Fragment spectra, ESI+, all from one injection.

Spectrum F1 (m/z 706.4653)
{"peak_list": {"688.4548": [269, "C36H67NO9P+ loss of H2O"], "184.0732": [999, "C5H15NO4P+"], "124.9998": [86, "C2H6O4P+"], "86.0969": [182, "C5H12N+"], "60.0815": 32}}
Call: Composition C36H69NO10P+; not identified further. Collision energy 30.

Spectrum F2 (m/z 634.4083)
{"peak_list": {"634.4075": [73, "C32H61NO9P+ precursor"], "616.3977": [197, "C32H59NO8P+ loss of H2O"], "493.3888": [999, "C30H53O5+"], "135.1169": [83, "C10H15+"], "121.1014": [61, "C9H13+"], "109.1015": [177, "C8H13+"], "97.1017": [54, "C7H13+"], "95.0860": [172, "C7H11+"], "93.0704": [54, "C7H9+"], "83.0861": [89, "C6H11+"], "81.0705": [152, "C6H9+"], "69.0705": [77, "C5H9+"], "67.0549": [197, "C5H7+"], "57.0706": [51, "C4H9+"]}}
Call: Ion formula probably C32H61NO9P+. Collision energy 30.

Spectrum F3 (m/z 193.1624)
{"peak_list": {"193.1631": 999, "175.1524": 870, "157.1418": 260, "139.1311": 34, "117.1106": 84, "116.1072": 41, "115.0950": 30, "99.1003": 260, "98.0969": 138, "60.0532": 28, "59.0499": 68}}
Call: Ion formula probably C9H22NO3+. What was isolated is the M+1 isotope of that ion. Collision energy 30.

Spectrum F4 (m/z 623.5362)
{"peak_list": {"623.5359": [947, "C37H71N2O5+ precursor"], "605.5257": [80, "C37H69N2O4+ loss of H2O"], "349.2852": 31, "341.2800": [106, "C19H37N2O3+"], "324.2529": 60, "323.2691": [169, "C19H35N2O2+"], "305.2585": [56, "C19H33N2O+"], "209.1900": 35, "133.0972": [42, "C5H13N2O2+"], "116.0709": [135, "C5H10NO2+"], "115.0869": [999, "C5H11N2O+"], "83.0862": 39, "70.0658": [657, "C4H8N+"], "69.0706": [43, "C5H9+"]}}
Call: Ion C37H71N2O5+, likely [M+H]+ of C37H70N2O5; structure open. Likely class: Carboxylic acids and derivatives. Collision energy 30.
Candidates for C37H70N2O5 [M+H]+, with the chance of each: CCCCCCC=CCCCCCCCCCC(=O)OC(CCCCCC)CCCCCCC(=O)NC(CCCN)C(=O)O (in silico): 9% | CCCCCCCCC=CCCCCCCCC(=O)OC(CCCCCCCCCCC)CC(=O)NC(CCCN)C(=O)O (in silico): 4% | not listed: 87%

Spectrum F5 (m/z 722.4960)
{"peak_list": {"722.4966": [289, "C37H73NO10P+ precursor"], "581.4778": [999, "C35H65O6+"], "125.0962": [132, "C8H13O+"], "121.1014": [95, "C9H13+"], "113.0964": [198, "C7H13O+"], "109.1016": [125, "C8H13+"], "97.1017": [182, "C7H13+"], "95.0861": [184, "C7H11+"], "85.1017": [240, "C6H13+"], "83.0861": [106, "C6H11+"], "81.0705": [177, "C6H9+"], "71.0862": [117, "C5H11+"], "67.0549": [109, "C5H7+"], "57.0706": [233, "C4H9+"]}}
Call: Ion formula probably C37H73NO10P+. Collision energy 30.

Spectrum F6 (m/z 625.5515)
{"peak_list": {"625.5510": [859, "C37H73N2O5+ precursor"], "607.5411": [61, "C37H71N2O4+ loss of H2O"], "369.3114": [86, "C21H41N2O3+"], "352.2849": [73, "C21H38NO3+"], "351.3006": [155, "C21H39N2O2+"], "333.2903": [47, "C21H37N2O+"], "133.0973": [44, "C5H13N2O2+"], "116.0708": [158, "C5H10NO2+"], "115.0868": [999, "C5H11N2O+"], "97.1016": [47, "C7H13+"], "97.0765": 36, "83.0861": [43, "C6H11+"], "70.0658": [795, "C4H8N+"], "69.0705": [41, "C5H9+"]}}
Call: Tentatively CCCCCCCCCCCCCCCC(=O)OC(CCCCCCCCCCCCC)CC(=O)NC(CCCN)C(=O)O or a related isomer (C37H72N2O5, [M+H]+). Collision energy 30.
Candidates for C37H72N2O5 [M+H]+, with the chance of each: CCCCCCCCCCCCCCCC(=O)OC(CCCCCCCCCCCCC)CC(=O)NC(CCCN)C(=O)O: 42% | CCCCCCCCCCCCCCCC(=O)OC(CCCCCCCC)CCCCCCC(=O)NC(CCCN)C(=O)O: 4% | not listed: 54%

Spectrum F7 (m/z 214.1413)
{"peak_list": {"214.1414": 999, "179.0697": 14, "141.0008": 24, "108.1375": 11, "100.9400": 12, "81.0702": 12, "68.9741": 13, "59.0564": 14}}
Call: Composition C9H21NNaO3+; not identified further. This ion alone may not settle the call. Collision energy 30.

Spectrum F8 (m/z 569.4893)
{"peak_list": {"569.4892": [948, "C33H65N2O5+ precursor"], "551.4791": [81, "C33H63N2O4+ loss of H2O"], "341.2798": [57, "C19H37N2O3+"], "323.2694": [111, "C19H35N2O2+"], "313.2486": [70, "C17H33N2O3+"], "305.2587": [40, "C19H33N2O+"], "296.2218": [44, "C17H30NO3+"], "295.2383": [116, "C17H31N2O2+"], "277.2277": 40, "116.0709": [106, "C5H10NO2+"], "115.0869": [999, "C5H11N2O+"], "70.0658": [576, "C4H8N+"]}}
Call: Ion C33H65N2O5+, likely [M+H]+ of C33H64N2O5; structure open. Collision energy 30.
Candidates for C33H64N2O5 [M+H]+, with the chance of each: CCCCCCCCCCCCCC(=O)OC(CCCCCC)CCCCCCC(=O)NC(CCCN)C(=O)O: 19% | CCCCCCCCCCCCCC(=O)OC(CCCCCCCCCCC)CC(=O)NC(CCCN)C(=O)O (in silico): 5% | not listed: 76%

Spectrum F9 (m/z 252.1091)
{"peak_list": {"252.1096": [69, "C10H14N5O3+ precursor"], "136.0618": [999, "C5H6N5+"], "117.0549": [92, "C5H9O3+"], "99.0445": 36, "85.0654": [42, "C5H9O+"]}}
Call: Tentatively Deoxyadenosine, Nc1ncnc2c1ncn2C1CC(O)C(CO)O1 (C10H13N5O3, [M+H]+). Collision energy 30.
Candidates for C10H13N5O3 [M+H]+, with the chance of each: Deoxyadenosine, Nc1ncnc2c1ncn2C1CC(O)C(CO)O1: 56% | 5'-deoxyadenosine, CC1OC(n2cnc3c(N)ncnc32)C(O)C1O: 5% | not listed: 39%

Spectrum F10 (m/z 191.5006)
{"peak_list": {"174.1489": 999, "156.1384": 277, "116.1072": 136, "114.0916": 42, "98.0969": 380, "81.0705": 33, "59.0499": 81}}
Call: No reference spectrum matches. Formula: undetermined. Collision energy 30.

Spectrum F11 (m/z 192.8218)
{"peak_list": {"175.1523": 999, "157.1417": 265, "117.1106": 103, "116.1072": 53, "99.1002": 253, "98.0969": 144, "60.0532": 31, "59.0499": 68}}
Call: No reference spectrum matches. Formula: undetermined. Collision energy 30.

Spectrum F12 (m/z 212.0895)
{"peak_list": {"212.0894": [999, "C8H15NNaO4+ precursor"], "209.2017": 7, "195.0618": 7, "194.0786": [39, "C8H13NNaO3+ loss of H2O"], "166.1250": 6, "163.1553": 6, "135.1170": 8, "97.0240": 6, "93.0703": [13, "C7H9+"], "76.9924": 5, "53.0228": 7, "53.0216": 12}}
Call: Ion formula probably C8H15NNaO4+. Collision energy 30.
Candidates for C8H15NO4 [M+Na]+, with the chance of each: alpha-aminosuberic acid, NC(CCCCCC(=O)O)C(=O)O: 22% | not listed: 78%

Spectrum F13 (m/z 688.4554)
{"peak_list": {"688.4556": [330, "C36H67NO9P+ precursor"], "670.4420": 121, "547.4351": 674, "184.0732": [999, "C5H15NO4P+"], "124.9999": [64, "C2H6O4P+"], "121.1014": [73, "C9H13+"], "107.0858": [57, "C8H11+"], "95.0861": [138, "C7H11+"], "93.0703": [59, "C7H9+"], "86.0969": [158, "C5H12N+"], "83.0861": [62, "C6H11+"], "81.0704": [176, "C6H9+"], "69.0705": [82, "C5H9+"], "67.0550": [115, "C5H7+"]}}
Call: Ion formula probably C36H67NO9P+. Collision energy 30.

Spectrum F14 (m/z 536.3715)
{"peak_list": {"536.3708": [131, "C27H55NO7P+ precursor"], "184.0732": [999, "C5H15NO4P+"], "124.9999": [71, "C2H6O4P+"], "86.0970": [142, "C5H12N+"]}}
Call: Ion C27H55NO7P+, likely [M+H]+ of C27H54NO7P; structure open. Likely class: Glycerophospholipids. Collision energy 30.

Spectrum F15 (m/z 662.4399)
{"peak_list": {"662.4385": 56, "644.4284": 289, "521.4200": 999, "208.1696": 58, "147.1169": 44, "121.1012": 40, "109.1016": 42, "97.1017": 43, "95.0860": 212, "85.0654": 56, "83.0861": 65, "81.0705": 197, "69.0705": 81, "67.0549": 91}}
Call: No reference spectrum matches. Formula candidates: C34H65NO9P+ 0.88; C39H61NNaO6+ 0.08. The first would be C34H64NO9P as [M+H]+. Assuming C34H65NO9P+: fragment formulas: 644.4284 C34H63NO8P+, 521.4200 C32H57O5+, 208.1696 C13H22NO+, 147.1169 C11H15+, 121.1012 C9H13+, 109.1016 C8H13+, 97.1017 C7H13+, 95.0860 C7H11+, 85.0654 C5H9O+, 83.0861 C6H11+, 81.0705 C6H9+, 69.0705 C5H9+, 67.0549 C5H7+. Collision energy 30.

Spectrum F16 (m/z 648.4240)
{"peak_list": {"648.4267": [90, "C33H63NO9P+ precursor"], "630.4135": [234, "C33H61NO8P+ loss of H2O"], "507.4047": [999, "C31H55O5+"], "184.0733": [174, "C5H15NO4P+"], "123.1170": [65, "C9H15+"], "109.1014": [73, "C8H13+"], "97.1017": [45, "C7H13+"], "95.0860": [106, "C7H11+"], "85.0653": [42, "C5H9O+"], "83.0862": [86, "C6H11+"], "81.0705": [265, "C6H9+"], "69.0705": [84, "C5H9+"], "67.0549": [165, "C5H7+"], "55.0549": [46, "C4H7+"]}}
Call: Ion formula probably C33H63NO9P+. Collision energy 30.

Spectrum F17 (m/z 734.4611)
{"peak_list": {"734.4586": [185, "C37H69NO11P+ precursor"], "716.4481": 95, "184.0731": [999, "C5H15NO4P+"], "124.9999": [91, "C2H6O4P+"], "86.0969": [179, "C5H12N+"], "60.0814": [47, "C3H10N+"]}}
Call: Ion formula probably C37H69NO11P+. Collision energy 30.

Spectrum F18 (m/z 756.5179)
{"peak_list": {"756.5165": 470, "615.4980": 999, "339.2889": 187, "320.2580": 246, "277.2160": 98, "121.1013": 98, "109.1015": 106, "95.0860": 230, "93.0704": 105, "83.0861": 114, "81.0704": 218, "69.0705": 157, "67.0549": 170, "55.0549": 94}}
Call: Composition C41H75NO9P+; not identified further. Collision energy 30.

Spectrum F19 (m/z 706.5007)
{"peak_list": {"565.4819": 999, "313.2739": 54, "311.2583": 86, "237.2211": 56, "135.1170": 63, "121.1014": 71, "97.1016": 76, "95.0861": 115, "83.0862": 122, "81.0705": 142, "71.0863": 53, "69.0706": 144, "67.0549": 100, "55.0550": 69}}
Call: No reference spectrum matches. Formula: undetermined. Mass differences fit C2H8NO4P to 565.4819. By mass alone: 135.1170 C10H15+, 121.1014 C9H13+, 97.1016 C7H13+, 95.0861 C7H11+, 83.0862 C6H11+, 81.0705 C6H9+. Collision energy 30.

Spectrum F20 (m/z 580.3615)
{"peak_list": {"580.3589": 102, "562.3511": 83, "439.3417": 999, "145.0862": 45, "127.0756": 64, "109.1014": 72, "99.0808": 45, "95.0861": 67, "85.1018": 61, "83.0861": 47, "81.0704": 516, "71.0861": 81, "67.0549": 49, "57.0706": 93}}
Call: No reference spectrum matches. Formula candidates: C28H55NO9P+ 0.87; C33H51NNaO6+ 0.10. The first would be C28H54NO9P as [M+H]+. Assuming C28H55NO9P+: fragments: 562.3511 C28H53NO8P+, 439.3417 C26H47O5+, 145.0862 C7H13O3+, 127.0756 C7H11O2+, 109.1014 C8H13+, 99.0808 C6H11O+, 95.0861 C7H11+, 85.1018 C6H13+, 83.0861 C6H11+, 81.0704 C6H9+, 71.0861 C5H11+, 67.0549 C5H7+, 57.0706 C4H9+. Collision energy 30.

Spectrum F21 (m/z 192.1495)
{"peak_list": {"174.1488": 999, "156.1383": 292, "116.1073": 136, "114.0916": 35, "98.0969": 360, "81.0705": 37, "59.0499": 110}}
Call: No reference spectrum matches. Formula: undetermined. By mass alone: 98.0969 C6H12N+. Collision energy 30.

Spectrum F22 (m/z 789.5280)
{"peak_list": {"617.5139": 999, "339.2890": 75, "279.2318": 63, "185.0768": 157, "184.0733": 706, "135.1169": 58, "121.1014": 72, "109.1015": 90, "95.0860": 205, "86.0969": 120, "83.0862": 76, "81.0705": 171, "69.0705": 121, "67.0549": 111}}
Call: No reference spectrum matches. Formula: undetermined. By mass alone: 135.1169 C10H15+, 121.1014 C9H13+, 109.1015 C8H13+, 95.0860 C7H11+, 86.0969 C5H12N+, 83.0862 C6H11+, 81.0705 C6H9+, 69.0705 C5H9+. Collision energy 30.

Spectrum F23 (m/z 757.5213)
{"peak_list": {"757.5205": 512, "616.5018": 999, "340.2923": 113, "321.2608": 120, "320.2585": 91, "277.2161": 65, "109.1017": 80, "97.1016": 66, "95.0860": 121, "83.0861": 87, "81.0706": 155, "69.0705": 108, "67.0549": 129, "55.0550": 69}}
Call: Composition C41H75NO9P+; not identified further. What was isolated is the M+1 isotope of that ion. Collision energy 30.

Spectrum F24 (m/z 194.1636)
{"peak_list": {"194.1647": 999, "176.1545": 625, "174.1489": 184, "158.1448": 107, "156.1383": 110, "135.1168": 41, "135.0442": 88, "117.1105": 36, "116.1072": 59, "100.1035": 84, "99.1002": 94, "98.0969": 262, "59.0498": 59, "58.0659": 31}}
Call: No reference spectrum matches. Formula: undetermined. Mass differences fit H2O to 176.1545. By mass alone: 135.1168 C10H15+, 98.0969 C6H12N+. Collision energy 30.

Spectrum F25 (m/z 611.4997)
{"peak_list": {"611.4995": [908, "C35H67N2O6+ precursor"], "593.4899": [53, "C35H65N2O5+ loss of H2O"], "355.2580": 41, "341.2794": 76, "337.2483": 90, "324.2531": 46, "323.2693": [131, "C19H35N2O2+"], "319.2380": [60, "C19H31N2O2+"], "305.2589": [59, "C19H33N2O+"], "133.0972": 39, "116.0710": [110, "C5H10NO2+"], "115.0869": [999, "C5H11N2O+"], "70.0658": [494, "C4H8N+"], "67.9433": 32}}
Call: Ion C35H67N2O6+, likely [M+H]+ of C35H66N2O6; structure open. Collision energy 30.

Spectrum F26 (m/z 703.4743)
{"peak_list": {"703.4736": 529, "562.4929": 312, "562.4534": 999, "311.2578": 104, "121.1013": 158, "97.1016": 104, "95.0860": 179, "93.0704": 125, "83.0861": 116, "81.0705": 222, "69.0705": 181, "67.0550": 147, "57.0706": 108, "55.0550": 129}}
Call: Ion formula probably C37H69NO9P+. What was isolated is the M+1 isotope of that ion. Collision energy 30.

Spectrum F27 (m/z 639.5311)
{"peak_list": {"639.5306": [999, "C37H71N2O6+ precursor"], "621.5206": [48, "C37H69N2O5+ loss of H2O"], "369.3104": 36, "365.2806": [50, "C21H37N2O3+"], "352.2850": [28, "C21H38NO3+"], "351.3008": [70, "C21H39N2O2+"], "347.2690": 38, "133.0972": [30, "C5H13N2O2+"], "116.0709": [87, "C5H10NO2+"], "115.0869": [698, "C5H11N2O+"], "95.0860": 21, "83.0861": 22, "71.0578": 38, "70.0658": [400, "C4H8N+"]}}
Call: Ion C37H71N2O6+, likely [M+H]+ of C37H70N2O6; structure open. Collision energy 30.

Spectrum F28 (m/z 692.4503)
{"peak_list": {"692.4469": [34, "C35H67NO10P+ precursor"], "674.4388": 252, "184.0732": [999, "C5H15NO4P+"], "124.9999": [73, "C2H6O4P+"], "86.0970": [140, "C5H12N+"], "60.0815": 31}}
Call: Ion formula probably C35H67NO10P+. Collision energy 30.

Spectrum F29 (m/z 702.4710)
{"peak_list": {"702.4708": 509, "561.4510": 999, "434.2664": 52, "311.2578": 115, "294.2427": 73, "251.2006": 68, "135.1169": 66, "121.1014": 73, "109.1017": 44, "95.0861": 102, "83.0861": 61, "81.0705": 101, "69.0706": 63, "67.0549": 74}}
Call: Ion formula probably C37H69NO9P+. Collision energy 30.
